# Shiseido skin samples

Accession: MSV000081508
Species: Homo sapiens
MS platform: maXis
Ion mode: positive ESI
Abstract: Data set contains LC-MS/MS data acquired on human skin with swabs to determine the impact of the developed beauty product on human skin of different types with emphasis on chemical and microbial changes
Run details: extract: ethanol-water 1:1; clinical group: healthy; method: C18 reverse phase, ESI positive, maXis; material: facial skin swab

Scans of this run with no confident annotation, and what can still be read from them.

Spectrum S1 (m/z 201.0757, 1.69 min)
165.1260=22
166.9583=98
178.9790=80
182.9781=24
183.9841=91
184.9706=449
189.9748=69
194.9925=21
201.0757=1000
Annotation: Likely inorganic or metal-containing ion. This scan alone may not settle the call. Confidence 0.78.

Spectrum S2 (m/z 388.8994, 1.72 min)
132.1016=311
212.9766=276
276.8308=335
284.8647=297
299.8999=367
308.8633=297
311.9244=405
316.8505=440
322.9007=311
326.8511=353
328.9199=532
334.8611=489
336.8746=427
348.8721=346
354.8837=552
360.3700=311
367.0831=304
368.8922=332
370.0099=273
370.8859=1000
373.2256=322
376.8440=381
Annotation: Losses from the precursor: H2O to 370.8859, HF to 368.8922. No formula scored well. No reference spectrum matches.

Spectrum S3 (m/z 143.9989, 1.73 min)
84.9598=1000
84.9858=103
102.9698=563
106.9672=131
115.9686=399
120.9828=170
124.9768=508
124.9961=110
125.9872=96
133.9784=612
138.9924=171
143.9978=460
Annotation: Likely inorganic or metal-containing ion. Confidence 0.80.

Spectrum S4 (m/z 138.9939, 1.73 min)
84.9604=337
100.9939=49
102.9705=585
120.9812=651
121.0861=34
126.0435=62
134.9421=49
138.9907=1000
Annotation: Likely calcium adduct ion: CaCH7O5+. Confidence 0.79.

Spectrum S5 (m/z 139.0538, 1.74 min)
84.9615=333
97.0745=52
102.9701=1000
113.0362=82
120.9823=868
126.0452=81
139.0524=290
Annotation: Likely inorganic or metal-containing ion. Confidence 0.80.

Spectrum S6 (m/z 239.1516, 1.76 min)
89.0615=349 C4H9O2+ from *CCOCCO
90.0643=50
107.0732=43
133.0868=601 C6H13O3+ from *CCOCCOCCO
177.1102=171
195.1209=87 C8H19O5+
203.9174=24
223.1217=34
236.9643=32
239.1493=1000 precursor
Annotation: Likely pentaethylene glycol, OCCOCCOCCOCCOCCO (C10H22O6, [M+H]+). Class: Organooxygen compounds. This scan alone may not settle the call. Confidence 0.80.
Chance of each structure for C10H22O6 [M+H]+: pentaethylene glycol, OCCOCCOCCOCCOCCO (0.80) | none of these (0.20)

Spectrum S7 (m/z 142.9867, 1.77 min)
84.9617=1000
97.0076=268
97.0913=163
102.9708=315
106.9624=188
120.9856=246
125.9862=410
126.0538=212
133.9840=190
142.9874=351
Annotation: Likely inorganic or metal-containing ion. Confidence 0.80.

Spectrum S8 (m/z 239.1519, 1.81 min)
89.0602=199 C4H9O2+ from *CCOCCO
133.0624=22
133.0864=463 C6H13O3+ from *CCOCCOCCO
134.0868=28
151.0988=108
173.9314=24
177.1114=169 C8H17O4+ from *CCOCCOCCOCCO
191.9379=24
195.1704=19
196.9141=20
221.1379=41 C10H21O5+
239.1495=1000 precursor
Annotation: Likely pentaethylene glycol, OCCOCCOCCOCCOCCO (C10H22O6, [M+H]+). Class: Organooxygen compounds. This scan alone may not settle the call. Confidence 0.74.
Chance of each structure for C10H22O6 [M+H]+: pentaethylene glycol, OCCOCCOCCOCCOCCO (0.74) | none of these (0.26)

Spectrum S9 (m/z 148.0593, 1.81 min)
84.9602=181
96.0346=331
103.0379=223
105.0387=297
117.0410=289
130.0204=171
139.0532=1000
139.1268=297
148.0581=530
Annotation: Losses from the precursor: CH3NO to 103.0379. Small ions: 103.0379 C4H7O3+. No formula scored well. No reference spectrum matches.

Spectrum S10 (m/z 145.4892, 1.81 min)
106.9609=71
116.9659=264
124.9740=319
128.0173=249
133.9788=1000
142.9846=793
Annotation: Likely inorganic or metal-containing ion. Confidence 0.80.

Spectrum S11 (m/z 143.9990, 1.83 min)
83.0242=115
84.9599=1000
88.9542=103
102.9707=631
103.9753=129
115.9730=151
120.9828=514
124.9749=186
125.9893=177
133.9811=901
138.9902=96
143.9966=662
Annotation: Likely inorganic or metal-containing ion. Confidence 0.80.

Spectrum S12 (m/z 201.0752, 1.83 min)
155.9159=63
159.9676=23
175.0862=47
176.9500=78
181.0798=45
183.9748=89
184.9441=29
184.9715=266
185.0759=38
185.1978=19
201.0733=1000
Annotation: Likely inorganic or metal-containing ion. This scan alone may not settle the call. Confidence 0.78.

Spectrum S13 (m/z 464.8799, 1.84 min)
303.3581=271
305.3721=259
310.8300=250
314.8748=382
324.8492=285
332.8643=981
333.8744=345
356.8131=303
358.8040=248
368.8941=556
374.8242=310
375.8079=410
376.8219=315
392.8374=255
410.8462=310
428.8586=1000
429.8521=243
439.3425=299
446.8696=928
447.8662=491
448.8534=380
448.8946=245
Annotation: Losses from the precursor: H2O to 446.8696, 2 H2O to 428.8586, 3 H2O to 410.8462. No formula scored well. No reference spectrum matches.

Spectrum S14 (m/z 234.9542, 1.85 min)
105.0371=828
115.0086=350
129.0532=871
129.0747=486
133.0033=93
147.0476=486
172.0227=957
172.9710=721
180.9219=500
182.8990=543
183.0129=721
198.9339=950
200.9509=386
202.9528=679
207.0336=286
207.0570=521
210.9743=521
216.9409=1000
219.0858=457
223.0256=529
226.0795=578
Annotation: Likely inorganic or metal-containing ion. This scan alone may not settle the call. Confidence 0.71.

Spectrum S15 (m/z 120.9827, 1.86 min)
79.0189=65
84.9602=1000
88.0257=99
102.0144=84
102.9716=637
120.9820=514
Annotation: Likely inorganic or metal-containing ion. This scan alone may not settle the call. Confidence 0.69.

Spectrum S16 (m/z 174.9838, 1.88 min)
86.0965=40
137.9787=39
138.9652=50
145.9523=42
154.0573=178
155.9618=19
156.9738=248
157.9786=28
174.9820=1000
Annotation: Likely inorganic or metal-containing ion. This scan alone may not settle the call. Confidence 0.71.

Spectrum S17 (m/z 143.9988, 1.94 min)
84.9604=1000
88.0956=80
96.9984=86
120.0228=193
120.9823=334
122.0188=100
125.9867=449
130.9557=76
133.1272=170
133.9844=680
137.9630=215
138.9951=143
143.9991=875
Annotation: Likely inorganic or metal-containing ion. Confidence 0.80.

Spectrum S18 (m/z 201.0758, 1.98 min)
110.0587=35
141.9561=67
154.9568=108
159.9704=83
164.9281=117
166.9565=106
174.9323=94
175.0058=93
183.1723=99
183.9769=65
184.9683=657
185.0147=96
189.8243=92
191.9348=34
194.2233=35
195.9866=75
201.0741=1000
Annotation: Likely inorganic or metal-containing ion. This scan alone may not settle the call. Confidence 0.78.

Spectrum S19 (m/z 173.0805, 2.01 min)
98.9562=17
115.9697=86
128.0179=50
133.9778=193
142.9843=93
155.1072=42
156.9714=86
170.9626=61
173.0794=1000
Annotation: Tentative composition C8H13O4+. Another ion of the same compound would help confirm this.

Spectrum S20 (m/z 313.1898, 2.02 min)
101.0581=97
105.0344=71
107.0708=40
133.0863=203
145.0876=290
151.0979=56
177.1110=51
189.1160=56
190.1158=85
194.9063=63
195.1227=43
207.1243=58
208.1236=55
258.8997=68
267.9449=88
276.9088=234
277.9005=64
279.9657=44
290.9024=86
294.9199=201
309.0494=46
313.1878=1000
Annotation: Ion formula C13H29O8+; adduct and structure open. This scan alone may not settle the call.

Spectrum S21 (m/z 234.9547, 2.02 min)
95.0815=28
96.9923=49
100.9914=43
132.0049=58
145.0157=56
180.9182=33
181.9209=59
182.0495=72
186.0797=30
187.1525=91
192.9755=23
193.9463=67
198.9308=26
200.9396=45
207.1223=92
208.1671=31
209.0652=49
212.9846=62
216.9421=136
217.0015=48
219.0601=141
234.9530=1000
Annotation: Likely inorganic or metal-containing ion. This scan alone may not settle the call. Confidence 0.64.

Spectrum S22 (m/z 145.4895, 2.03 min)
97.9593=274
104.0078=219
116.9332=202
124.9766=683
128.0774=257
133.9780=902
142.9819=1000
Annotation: Likely inorganic or metal-containing ion. Confidence 0.80.
